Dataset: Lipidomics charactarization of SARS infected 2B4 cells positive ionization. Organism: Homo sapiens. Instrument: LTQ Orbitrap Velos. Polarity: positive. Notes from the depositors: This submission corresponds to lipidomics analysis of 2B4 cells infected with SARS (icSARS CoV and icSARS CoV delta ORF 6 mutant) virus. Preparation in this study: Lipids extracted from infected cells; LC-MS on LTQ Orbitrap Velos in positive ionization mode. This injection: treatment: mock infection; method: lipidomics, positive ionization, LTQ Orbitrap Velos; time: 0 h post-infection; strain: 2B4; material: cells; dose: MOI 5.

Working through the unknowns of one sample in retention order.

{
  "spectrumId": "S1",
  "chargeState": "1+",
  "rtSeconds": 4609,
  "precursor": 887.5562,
  "peaks": [[627.532,100,"C41H71O4+"],[282.952,50],[605.648,26],[645.777,4],[602.684,4],[603.668,4],[869.559,4],[623.516,3]]
}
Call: Likely the lipid PI 38:4 (C47H83O13P, [M+H]+).

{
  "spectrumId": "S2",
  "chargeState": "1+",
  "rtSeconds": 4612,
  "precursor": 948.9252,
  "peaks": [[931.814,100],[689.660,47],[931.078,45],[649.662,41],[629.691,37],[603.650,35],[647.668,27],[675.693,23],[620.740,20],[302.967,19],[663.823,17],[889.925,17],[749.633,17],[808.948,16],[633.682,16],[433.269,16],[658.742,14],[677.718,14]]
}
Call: Best ion formula, uncertain: C61H122NO5+. A better scan would help confirm this.

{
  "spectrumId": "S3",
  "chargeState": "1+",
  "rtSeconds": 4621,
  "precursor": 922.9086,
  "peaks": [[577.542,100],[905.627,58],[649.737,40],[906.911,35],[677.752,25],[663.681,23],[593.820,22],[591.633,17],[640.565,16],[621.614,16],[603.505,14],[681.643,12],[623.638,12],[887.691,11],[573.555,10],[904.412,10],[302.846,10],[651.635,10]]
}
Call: Best ion formula, uncertain: C59H120NO5+.

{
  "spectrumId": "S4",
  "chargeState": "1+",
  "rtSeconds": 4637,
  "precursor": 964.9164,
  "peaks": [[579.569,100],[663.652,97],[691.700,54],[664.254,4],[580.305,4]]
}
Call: The ion is C61H122NO6+. A better scan would help confirm this.

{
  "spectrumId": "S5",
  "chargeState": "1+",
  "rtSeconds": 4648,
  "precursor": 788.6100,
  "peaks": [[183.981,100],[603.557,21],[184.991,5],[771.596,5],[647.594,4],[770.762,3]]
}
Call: Best ion formula, uncertain: C44H87NO8P+. A better scan would help confirm this.

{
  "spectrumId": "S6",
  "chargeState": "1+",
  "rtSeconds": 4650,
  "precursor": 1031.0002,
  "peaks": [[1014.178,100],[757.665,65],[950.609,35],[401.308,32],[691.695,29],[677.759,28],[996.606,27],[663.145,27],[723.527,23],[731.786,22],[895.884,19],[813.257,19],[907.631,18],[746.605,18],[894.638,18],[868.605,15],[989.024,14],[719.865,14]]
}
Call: Best ion formula, uncertain: C67H132NO5+. A better scan would help confirm this.

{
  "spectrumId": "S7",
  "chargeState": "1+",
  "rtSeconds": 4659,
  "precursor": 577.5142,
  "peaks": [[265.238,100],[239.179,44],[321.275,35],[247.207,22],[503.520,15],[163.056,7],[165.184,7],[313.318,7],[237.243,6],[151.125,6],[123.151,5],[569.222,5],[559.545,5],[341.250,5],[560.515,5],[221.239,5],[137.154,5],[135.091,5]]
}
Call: Best ion formula, uncertain: C37H69O4+.

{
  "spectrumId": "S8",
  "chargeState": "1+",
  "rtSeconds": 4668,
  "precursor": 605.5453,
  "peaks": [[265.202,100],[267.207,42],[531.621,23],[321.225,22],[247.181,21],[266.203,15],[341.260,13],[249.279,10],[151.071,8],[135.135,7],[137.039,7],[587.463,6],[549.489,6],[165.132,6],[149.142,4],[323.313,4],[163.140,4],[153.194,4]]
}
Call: The ion is C39H73O4+. A better scan would help confirm this.

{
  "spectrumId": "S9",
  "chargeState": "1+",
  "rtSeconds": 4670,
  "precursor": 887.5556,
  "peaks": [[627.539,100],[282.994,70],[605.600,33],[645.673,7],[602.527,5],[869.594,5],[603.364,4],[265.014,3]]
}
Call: Best ion formula, uncertain: C45H85NaO13P+. A better scan would help confirm this.

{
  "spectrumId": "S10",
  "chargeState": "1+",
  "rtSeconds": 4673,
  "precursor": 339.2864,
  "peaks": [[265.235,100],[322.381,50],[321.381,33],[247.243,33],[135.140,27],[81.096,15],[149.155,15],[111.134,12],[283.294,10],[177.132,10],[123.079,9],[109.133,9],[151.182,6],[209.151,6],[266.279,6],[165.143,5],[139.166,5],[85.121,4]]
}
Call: The ion is C21H39O3+. A better scan would help confirm this. Some main peaks are unassigned, so the spectrum may be mixed.

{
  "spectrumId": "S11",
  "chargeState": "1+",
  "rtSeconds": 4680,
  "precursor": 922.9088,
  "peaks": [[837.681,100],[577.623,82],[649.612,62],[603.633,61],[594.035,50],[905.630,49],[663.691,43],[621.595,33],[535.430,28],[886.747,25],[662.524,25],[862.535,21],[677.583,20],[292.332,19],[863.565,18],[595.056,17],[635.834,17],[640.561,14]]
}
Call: Best ion formula, uncertain: C59H120NO5+. A better scan would help confirm this. Some main peaks are unassigned, so the spectrum may be mixed.

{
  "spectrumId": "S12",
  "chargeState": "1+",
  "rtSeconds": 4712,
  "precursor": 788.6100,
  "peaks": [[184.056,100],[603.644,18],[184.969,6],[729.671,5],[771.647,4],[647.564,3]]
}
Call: Best ion formula, uncertain: C44H87NO8P+. A better scan would help confirm this.

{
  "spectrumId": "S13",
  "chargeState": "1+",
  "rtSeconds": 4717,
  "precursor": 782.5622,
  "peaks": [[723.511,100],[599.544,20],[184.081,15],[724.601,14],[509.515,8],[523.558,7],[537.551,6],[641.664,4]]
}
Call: Best ion formula, uncertain: C44H81NO8P+. A better scan would help confirm this. Some main peaks are unassigned, so the spectrum may be mixed.

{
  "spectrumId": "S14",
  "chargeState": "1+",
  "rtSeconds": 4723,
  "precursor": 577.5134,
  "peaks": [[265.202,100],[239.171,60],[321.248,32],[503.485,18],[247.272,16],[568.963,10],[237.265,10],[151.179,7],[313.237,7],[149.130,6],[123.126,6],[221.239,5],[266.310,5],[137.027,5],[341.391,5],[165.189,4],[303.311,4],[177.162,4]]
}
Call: The ion is C37H69O4+. A better scan would help confirm this.

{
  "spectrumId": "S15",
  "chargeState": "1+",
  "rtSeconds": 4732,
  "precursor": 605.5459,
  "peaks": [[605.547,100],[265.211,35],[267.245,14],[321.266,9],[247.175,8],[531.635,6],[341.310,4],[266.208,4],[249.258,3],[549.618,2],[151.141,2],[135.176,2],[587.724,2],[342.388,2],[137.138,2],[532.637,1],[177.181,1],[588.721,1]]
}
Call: The ion is C39H73O4+. A better scan would help confirm this.
